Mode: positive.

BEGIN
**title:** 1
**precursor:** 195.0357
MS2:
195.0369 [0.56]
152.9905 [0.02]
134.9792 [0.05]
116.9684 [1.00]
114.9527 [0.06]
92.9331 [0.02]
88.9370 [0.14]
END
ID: Likely inorganic or metal-containing ion. Elutes at 66 s.

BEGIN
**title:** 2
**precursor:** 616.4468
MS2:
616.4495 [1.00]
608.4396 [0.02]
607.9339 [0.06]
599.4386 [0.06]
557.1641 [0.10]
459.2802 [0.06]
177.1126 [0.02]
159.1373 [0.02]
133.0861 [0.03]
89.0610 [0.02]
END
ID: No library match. No confident formula. By mass alone: 89.0610 C4H9O2+. Elutes at 65 s.

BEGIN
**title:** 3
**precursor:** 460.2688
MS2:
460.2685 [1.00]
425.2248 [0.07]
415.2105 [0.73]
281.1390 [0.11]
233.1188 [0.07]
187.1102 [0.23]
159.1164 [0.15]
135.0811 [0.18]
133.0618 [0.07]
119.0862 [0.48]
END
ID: Ion C26H38NO6+, likely [M+NH4]+ of C26H34O6; structure open. This scan alone may not settle the call. Elutes at 69 s.

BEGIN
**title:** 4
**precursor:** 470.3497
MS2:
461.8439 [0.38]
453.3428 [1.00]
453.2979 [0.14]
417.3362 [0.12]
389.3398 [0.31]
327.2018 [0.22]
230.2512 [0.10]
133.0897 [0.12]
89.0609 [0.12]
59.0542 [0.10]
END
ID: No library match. No confident formula. By mass alone: 89.0609 C4H9O2+. Elutes at 60 s.

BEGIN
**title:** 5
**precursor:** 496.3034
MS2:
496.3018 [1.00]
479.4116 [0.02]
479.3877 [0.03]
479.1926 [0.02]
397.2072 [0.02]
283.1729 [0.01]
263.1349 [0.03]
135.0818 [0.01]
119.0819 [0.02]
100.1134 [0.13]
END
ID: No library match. No confident formula. By mass alone: 135.0818 C9H11O+, 100.1134 C6H14N+. Elutes at 57 s.

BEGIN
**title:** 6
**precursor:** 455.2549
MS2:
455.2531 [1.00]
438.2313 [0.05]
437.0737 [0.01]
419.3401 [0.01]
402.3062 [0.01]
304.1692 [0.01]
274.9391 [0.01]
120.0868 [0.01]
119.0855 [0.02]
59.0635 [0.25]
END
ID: The ion is C26H35N2O5+. Another ion of the same compound would help confirm this. Elutes at 59 s.

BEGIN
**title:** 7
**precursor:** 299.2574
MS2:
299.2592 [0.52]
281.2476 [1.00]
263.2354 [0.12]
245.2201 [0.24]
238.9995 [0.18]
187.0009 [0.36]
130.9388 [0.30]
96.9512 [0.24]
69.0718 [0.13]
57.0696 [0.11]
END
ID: Ion formula probably C18H35O3+. This scan alone may not settle the call. Elutes at 61 s.

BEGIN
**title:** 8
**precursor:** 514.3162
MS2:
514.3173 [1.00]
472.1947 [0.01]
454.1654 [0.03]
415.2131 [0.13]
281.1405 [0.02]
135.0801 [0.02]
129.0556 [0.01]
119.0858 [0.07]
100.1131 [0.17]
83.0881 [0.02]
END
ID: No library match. Candidate ion formulas, none certain: C30H44NO6+ 0.43. By mass alone: 119.0858 C9H11+, 100.1131 C6H14N+. Elutes at 39 s.

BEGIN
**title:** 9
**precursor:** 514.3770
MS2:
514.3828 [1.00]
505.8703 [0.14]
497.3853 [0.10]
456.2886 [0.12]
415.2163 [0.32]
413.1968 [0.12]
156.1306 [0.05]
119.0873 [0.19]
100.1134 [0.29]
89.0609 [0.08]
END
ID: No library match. No confident formula. By mass alone: 100.1134 C6H14N+, 89.0609 C4H9O2+. Elutes at 60 s.

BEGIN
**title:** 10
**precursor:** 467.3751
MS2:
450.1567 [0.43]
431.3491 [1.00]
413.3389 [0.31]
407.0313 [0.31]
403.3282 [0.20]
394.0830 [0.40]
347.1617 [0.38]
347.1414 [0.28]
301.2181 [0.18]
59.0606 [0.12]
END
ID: Ion formula probably C28H51O5+. This scan alone may not settle the call. Elutes at 67 s.

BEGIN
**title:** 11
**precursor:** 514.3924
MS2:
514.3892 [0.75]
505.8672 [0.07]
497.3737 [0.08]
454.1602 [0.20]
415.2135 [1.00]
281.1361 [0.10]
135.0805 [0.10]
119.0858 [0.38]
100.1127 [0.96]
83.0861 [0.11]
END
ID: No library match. No confident formula. By mass alone: 119.0858 C9H11+, 100.1127 C6H14N+, 83.0861 C6H11+. Elutes at 50 s.

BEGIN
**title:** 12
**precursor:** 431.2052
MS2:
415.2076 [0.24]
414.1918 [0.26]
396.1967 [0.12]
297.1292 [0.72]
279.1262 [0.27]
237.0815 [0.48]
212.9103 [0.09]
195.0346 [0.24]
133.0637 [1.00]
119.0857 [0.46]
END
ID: Ion formula probably C24H31O7+. This scan alone may not settle the call. Elutes at 41 s.

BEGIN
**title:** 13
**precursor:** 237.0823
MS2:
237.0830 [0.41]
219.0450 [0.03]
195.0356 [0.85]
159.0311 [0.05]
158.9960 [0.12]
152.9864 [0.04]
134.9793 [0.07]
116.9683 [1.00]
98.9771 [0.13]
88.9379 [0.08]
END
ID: Reads as calcium adduct ion (CaC8H21O3S+). Elutes at 72 s.

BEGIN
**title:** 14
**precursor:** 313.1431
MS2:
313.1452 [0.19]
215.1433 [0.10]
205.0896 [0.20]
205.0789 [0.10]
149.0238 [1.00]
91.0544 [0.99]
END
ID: Assigned ions: 215.1433 C15H19O+, 149.0238 C8H5O3+, 91.0544 C7H7+. [M+H]+ of C19H20O4; probably Benzyl butyl phthalate, CCCCOC(=O)c1ccccc1C(=O)OCc1ccccc1 or a near isomer. Class: Benzene and substituted derivatives. Elutes at 69 s.
Chance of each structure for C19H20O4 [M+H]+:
  Benzyl butyl phthalate, CCCCOC(=O)c1ccccc1C(=O)OCc1ccccc1: 0.47
  none of these: 0.53

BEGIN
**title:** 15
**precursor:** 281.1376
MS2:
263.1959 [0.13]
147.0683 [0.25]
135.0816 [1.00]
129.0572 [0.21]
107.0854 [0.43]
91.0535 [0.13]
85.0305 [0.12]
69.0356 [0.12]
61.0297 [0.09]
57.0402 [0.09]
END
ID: The ion is C15H21O5+. This scan alone may not settle the call. Elutes at 41 s.
Chance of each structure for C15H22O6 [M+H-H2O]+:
  Cc1ccc(C2OC(CO)C(O)C(C(O)CO)O2)cc1C: 0.17
  Cc1ccc(C2OCC(O)C(C(O)C(O)CO)O2)cc1C: 0.07
  none of these: 0.76

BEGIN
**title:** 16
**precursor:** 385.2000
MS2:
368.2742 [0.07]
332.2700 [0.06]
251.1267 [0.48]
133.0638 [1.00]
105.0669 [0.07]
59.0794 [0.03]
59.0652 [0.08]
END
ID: Fragments: 251.1267 C14H19O4+, 133.0638 C9H9O+. Ion C23H29O5+, likely [M+H]+ of C23H28O5; structure open. Elutes at 61 s.

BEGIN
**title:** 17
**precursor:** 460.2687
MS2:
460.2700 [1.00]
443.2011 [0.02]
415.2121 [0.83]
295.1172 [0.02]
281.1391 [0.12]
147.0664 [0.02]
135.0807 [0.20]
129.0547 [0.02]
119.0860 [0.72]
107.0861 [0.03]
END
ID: Peaks explained: 415.2121 C24H31O6+, 281.1391 C15H21O5+, 135.0807 C9H11O+, 119.0860 C9H11+. Ion formula probably C26H38NO6+. Elutes at 42 s.

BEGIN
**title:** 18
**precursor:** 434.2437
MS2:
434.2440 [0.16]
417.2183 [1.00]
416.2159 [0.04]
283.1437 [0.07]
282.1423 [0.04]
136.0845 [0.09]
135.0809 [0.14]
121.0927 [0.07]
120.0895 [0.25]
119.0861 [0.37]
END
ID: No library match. Candidate ion formulas, none certain: C26H32N3O3+ 0.89. Top candidate: [M+H]+ of C26H31N3O3. Under C26H32N3O3+: assigned ions: 417.2183 C26H29N2O3+, 283.1437 C17H19N2O2+, 135.0809 C9H11O+, 119.0861 C9H11+. Losses from the precursor: NH3 to 417.2183. Elutes at 38 s.

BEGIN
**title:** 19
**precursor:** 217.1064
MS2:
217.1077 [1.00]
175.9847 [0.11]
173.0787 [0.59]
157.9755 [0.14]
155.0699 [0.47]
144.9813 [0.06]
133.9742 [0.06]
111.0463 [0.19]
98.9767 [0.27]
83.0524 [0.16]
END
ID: Ion formula probably C10H17O5+. May be an in-source fragment. Elutes at 69 s.

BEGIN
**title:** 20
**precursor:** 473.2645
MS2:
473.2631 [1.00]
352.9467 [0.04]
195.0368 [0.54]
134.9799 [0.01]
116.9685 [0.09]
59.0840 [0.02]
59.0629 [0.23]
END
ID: The ion is C22H43NaO7P+. Another ion of the same compound would help confirm this. Elutes at 69 s.

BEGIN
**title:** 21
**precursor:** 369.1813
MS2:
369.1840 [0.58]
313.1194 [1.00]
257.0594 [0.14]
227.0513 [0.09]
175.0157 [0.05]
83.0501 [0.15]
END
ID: Main product ions: 313.1194 C17H17N2O4+, 83.0501 C5H7O+. Ion formula probably C21H25N2O4+. Elutes at 53 s.

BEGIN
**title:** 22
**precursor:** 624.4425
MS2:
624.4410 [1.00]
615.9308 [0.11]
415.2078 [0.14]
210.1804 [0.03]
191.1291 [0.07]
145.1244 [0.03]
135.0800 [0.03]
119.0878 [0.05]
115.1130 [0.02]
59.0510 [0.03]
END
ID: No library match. No confident formula. By mass alone: 115.1130 C7H15O+. Elutes at 39 s.

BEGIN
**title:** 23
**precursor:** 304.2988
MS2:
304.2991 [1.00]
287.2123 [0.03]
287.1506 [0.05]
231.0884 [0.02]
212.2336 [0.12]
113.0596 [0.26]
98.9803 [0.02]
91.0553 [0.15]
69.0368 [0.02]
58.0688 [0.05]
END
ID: The ion is C21H38N+. This scan alone may not settle the call. Elutes at 66 s.

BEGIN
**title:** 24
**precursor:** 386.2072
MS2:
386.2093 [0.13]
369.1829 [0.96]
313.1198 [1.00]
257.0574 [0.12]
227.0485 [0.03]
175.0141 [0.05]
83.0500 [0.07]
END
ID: Fragment formulas: 369.1829 C19H30O5P+, 313.1198 C15H22O5P+. Ion formula probably C19H33NO5P+. Elutes at 54 s.

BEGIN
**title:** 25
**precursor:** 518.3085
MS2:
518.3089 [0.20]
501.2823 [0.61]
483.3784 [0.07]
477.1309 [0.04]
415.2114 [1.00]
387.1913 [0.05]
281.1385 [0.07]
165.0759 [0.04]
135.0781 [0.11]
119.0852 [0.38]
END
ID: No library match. No confident formula. Losses from the precursor: NH3 to 501.2823. Elutes at 54 s.

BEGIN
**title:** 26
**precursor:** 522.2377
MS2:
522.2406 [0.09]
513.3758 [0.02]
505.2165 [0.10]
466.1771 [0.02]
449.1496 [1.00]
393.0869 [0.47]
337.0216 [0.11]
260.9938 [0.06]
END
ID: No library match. Candidate ion formulas, none certain: C23H40NO10S+ 0.16. Elutes at 62 s.

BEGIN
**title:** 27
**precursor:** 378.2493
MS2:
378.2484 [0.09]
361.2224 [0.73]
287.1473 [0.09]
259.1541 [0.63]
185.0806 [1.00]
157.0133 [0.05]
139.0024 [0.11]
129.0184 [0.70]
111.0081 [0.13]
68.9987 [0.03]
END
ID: [M+NH4]+ of C18H32O7, probably Tributyl citrate, CCCCOC(=O)CC(O)(CC(=O)OCCCC)C(=O)OCCCC. Elutes at 73 s.
Chance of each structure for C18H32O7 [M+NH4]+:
  Tributyl citrate, CCCCOC(=O)CC(O)(CC(=O)OCCCC)C(=O)OCCCC: 0.72
  dibutyl 2-(1-butylperoxyethenyl)-2-hydroxybutanedioate, C=C(OOCCCC)C(O)(CC(=O)OCCCC)C(=O)OCCCC: 0.08
  tris(2-methylpropyl) 2-hydroxypropane-1,2,3-tricarboxylate, CC(C)COC(=O)CC(O)(CC(=O)OCC(C)C)C(=O)OCC(C)C: 0.07
  CCCCOC(=O)CC(O)(CC(=O)OCC(C)C)C(=O)OCCCC: 0.04
  tributyl 1-hydroxypropane-1,2,3-tricarboxylate, CCCCOC(=O)CC(C(=O)OCCCC)C(O)C(=O)OCCCC: 0.03
  none of these: 0.06

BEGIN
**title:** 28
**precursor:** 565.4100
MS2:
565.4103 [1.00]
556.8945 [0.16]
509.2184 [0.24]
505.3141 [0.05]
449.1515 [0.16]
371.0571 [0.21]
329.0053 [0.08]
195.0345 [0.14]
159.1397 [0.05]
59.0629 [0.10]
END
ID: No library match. No confident formula. Elutes at 54 s.

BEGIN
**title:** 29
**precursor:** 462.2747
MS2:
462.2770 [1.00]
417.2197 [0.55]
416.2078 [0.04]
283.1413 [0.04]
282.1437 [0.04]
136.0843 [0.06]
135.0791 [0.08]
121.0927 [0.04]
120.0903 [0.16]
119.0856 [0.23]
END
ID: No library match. Candidate ion formulas, none certain: C28H36N3O3+ 0.27. Losses from the precursor: C2H7N to 417.2197. By mass alone: 119.0856 C9H11+. Elutes at 42 s.

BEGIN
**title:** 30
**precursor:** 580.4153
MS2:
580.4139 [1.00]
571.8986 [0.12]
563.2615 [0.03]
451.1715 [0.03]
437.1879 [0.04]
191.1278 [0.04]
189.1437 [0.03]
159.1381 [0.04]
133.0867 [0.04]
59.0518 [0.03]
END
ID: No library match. No confident formula. By mass alone: 133.0867 C6H13O3+. Elutes at 52 s.

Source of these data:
Organism: Homo sapiens
Time: baseline
Method: positive mode
Clinical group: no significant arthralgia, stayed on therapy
Treatment: before aromatase inhibitor therapy
Material: serum
Dataset: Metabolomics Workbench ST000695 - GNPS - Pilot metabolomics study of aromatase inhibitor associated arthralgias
